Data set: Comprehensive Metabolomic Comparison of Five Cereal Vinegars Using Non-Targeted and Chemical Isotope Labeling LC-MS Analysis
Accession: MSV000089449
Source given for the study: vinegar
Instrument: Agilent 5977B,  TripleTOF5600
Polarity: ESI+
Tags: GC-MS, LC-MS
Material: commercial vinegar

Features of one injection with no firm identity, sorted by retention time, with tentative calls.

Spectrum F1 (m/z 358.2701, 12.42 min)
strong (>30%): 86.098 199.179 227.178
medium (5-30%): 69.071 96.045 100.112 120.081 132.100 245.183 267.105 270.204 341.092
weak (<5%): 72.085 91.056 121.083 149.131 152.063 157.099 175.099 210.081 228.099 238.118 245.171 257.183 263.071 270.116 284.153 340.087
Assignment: Fragments with one fitting formula: 120.081 C8H10N+, 100.112 C6H14N+, 96.045 C5H6NO+, 86.098 C5H12N+, 69.071 C5H9+. Commonly read as 86.098 (leucine or isoleucine immonium), though other structures fit.

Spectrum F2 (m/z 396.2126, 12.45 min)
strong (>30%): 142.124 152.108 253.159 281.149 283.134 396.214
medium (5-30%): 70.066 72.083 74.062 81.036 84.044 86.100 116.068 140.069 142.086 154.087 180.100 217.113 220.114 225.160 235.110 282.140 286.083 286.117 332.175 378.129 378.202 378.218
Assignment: Best ion formula, uncertain: C19H30N3O6+.
Fragment ions: 70.066 C4H8N+ | 84.044 C4H6NO+ | 142.086 C7H12NO2+ | 142.124 C8H16NO+ | 152.108 C9H14NO+ | 154.087 C8H12NO2+ | 225.160 C12H21N2O2+ | 235.110 C12H15N2O3+ | 253.159 C18H21O+ | 281.149 C14H21N2O4+ | 283.134 C18H19O3+ | 332.175 C18H24N2O4+• | 378.202 C19H28N3O5+ loss of H2O | 396.214 precursor

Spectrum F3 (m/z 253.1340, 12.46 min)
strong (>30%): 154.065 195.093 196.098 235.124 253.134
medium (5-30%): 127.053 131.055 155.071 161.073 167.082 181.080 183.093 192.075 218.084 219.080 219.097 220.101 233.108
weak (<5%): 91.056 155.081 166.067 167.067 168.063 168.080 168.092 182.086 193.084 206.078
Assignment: Likely formula C16H16N2O ([M+H]+, ion C16H17N2O+). This scan alone may not settle the call.
Fragment ions: 127.053 C10H7+ | 154.065 C11H8N+ loss of C5H9NO | 183.093 C12H11N2+ loss of C4H6O | 195.093 C13H11N2+ loss of C3H6O | 220.101 C15H12N2+• | 235.124 C16H15N2+ loss of H2O | 253.134 precursor

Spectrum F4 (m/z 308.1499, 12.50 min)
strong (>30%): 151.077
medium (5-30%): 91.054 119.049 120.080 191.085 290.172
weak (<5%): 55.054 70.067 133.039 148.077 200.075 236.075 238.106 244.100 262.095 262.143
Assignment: Fragments with one fitting formula: 151.077 C9H11O2+, 91.054 C7H7+. Commonly read as 91.054 (benzyl or tropylium), though other structures fit.

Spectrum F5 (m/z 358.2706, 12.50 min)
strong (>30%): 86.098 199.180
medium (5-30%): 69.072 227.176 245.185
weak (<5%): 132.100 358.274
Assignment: The ion is C18H36N3O4+. Much of the strong signal is not assigned to this ion.

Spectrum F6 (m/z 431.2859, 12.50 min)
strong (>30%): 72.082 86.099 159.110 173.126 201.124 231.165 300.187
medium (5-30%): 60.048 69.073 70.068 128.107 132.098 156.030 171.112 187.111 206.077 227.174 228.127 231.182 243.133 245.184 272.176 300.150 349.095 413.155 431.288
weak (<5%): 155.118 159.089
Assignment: Best ion formula, uncertain: C20H39N4O6+.

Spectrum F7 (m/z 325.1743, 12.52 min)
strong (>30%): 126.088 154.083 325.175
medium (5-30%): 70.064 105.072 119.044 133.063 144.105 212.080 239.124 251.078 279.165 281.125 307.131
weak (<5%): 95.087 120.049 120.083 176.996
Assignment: Best ion formula, uncertain: C14H26N2NaO5+. Another ion of the same compound would help confirm this.
Fragment ions: 70.064 C4H8N+ | 95.087 C7H11+ | 126.088 C5H13NNaO+ | 133.063 C7H10NaO+ | 154.083 C6H13NNaO2+ | 325.175 precursor

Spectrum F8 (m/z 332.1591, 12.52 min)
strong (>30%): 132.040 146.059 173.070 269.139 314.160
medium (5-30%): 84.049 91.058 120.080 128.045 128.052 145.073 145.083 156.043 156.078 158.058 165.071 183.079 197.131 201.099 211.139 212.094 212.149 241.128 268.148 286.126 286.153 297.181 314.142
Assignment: Mass differences fit CH2O2 to 286.153.

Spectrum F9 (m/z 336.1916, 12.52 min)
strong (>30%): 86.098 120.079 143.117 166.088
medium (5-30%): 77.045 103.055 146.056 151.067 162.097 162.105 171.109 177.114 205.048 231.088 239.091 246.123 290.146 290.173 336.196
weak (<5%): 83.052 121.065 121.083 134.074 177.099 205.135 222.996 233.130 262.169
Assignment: [M+H]+ of C17H25N3O4; a weak lead is Gly-Leu-Phe, CC(C)CC(NC(=O)CN)C(=O)NC(Cc1ccccc1)C(=O)O or something close to it.
Ranked candidates for C17H25N3O4 [M+H]+: Gly-Leu-Phe, CC(C)CC(NC(=O)CN)C(=O)NC(Cc1ccccc1)C(=O)O (0.29) | Gly-Ile-Phe, CCC(C)C(NC(=O)CN)C(=O)NC(Cc1ccccc1)C(=O)O (0.03) | none of these (0.68)
Fragment ions: 86.098 C5H12N+ | 103.055 C8H7+ | 143.117 C7H15N2O+ | 146.056 C4H8N3O3+ | 162.105 C11H14O+• | 166.088 C9H12NO2+ | 205.135 C12H17N2O+ | 233.130 C13H17N2O2+ | 246.123 C13H16N3O2+ loss of C4H10O2 | 336.196 precursor

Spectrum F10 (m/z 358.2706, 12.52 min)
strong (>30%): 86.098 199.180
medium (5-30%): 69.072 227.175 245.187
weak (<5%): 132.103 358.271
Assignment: Likely formula C18H35N3O4 ([M+H]+, ion C18H36N3O4+).
Ranked candidates for C18H35N3O4 [M+H]+: Leu-leu-leu, CC(C)CC(N)C(=O)NC(CC(C)C)C(=O)NC(CC(C)C)C(=O)O (0.15) | Ile-Ile-Ile, CCC(C)C(N)C(=O)NC(C(=O)NC(C(=O)O)C(C)CC)C(C)CC (0.04) | none of these (0.81)
Fragment ions: 86.098 C5H12N+ | 199.180 C11H23N2O+ | 227.175 C12H23N2O2+ | 245.187 C12H25N2O3+ | 358.271 precursor

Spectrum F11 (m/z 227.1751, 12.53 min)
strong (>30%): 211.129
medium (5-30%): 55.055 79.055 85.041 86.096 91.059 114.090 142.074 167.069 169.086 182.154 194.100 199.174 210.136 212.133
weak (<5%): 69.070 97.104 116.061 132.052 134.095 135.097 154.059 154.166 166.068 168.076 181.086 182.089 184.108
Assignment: Best ion formula, uncertain: C12H23N2O2+. Much of the strong signal is not assigned to this ion.

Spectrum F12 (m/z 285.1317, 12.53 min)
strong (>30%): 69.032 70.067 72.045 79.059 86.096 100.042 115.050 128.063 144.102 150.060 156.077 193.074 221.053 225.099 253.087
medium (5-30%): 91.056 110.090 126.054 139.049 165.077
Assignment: Fragments with one fitting formula: 156.077 C6H10N3O2+, 115.050 C4H7N2O2+, 86.096 C5H12N+, 72.045 C3H6NO+. Commonly read as 86.096 (leucine or isoleucine immonium), though other structures fit.

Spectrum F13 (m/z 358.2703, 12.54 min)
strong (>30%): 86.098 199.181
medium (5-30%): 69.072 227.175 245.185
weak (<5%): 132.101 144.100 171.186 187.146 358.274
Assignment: The ion is C18H36N3O4+.

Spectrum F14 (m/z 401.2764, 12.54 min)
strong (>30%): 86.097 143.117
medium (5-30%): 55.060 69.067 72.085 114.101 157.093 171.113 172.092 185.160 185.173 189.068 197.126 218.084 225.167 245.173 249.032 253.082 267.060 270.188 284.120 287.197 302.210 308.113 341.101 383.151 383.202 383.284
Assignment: Fragments with one fitting formula: 86.097 C5H12N+. Commonly read as 86.097 (leucine or isoleucine immonium), though other structures fit.

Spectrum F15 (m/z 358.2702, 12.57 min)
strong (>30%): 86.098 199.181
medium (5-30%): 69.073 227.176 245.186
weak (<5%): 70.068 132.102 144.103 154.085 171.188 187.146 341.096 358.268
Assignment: The ion is C18H36N3O4+.
Fragment ions: 144.103 C7H14NO2+ | 199.181 C11H23N2O+ | 227.176 C12H23N2O2+ | 245.186 C12H25N2O3+ | 358.268 precursor

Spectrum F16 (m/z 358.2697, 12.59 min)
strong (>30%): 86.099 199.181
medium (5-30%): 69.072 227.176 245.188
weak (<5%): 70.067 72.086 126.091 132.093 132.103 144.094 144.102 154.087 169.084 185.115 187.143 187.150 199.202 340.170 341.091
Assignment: The ion is C18H36N3O4+. Much of the strong signal is not assigned to this ion.

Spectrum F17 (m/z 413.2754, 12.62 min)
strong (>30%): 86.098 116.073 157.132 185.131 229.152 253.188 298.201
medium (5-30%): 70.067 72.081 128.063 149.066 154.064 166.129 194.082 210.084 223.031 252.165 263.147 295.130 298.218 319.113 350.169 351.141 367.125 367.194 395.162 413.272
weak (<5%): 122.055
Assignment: Best ion formula, uncertain: C20H37N4O5+. Another ion of the same compound would help confirm this.

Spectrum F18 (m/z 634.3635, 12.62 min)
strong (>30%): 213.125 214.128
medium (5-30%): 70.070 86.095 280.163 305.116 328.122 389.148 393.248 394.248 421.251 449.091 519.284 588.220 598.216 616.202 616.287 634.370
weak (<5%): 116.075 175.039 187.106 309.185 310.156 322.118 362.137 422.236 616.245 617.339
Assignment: Likely formula C31H48N6O8 ([M+H]+, ion C31H49N6O8+). Class: Polypeptides. The selected precursor is its M+1 isotope peak.

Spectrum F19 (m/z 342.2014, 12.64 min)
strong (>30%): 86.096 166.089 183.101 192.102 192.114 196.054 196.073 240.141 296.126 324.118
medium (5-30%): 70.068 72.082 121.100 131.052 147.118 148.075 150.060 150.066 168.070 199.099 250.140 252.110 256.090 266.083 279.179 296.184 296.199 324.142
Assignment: Best ion formula, uncertain: C16H28N3O5+. This spectrum alone may not be enough to confirm it.
Fragment ions: 86.096 C5H12N+ | 147.118 C11H15+ | 150.066 C7H8N3O+ | 192.102 C11H14NO2+ | 192.114 C10H14N3O+ | 196.073 C8H10N3O3+ | 199.099 C13H13NO+• | 250.140 C9H20N3O5+ loss of C7H8 | 252.110 C12H16N2O4+• | 296.199 C15H26N3O3+ loss of CH2O2
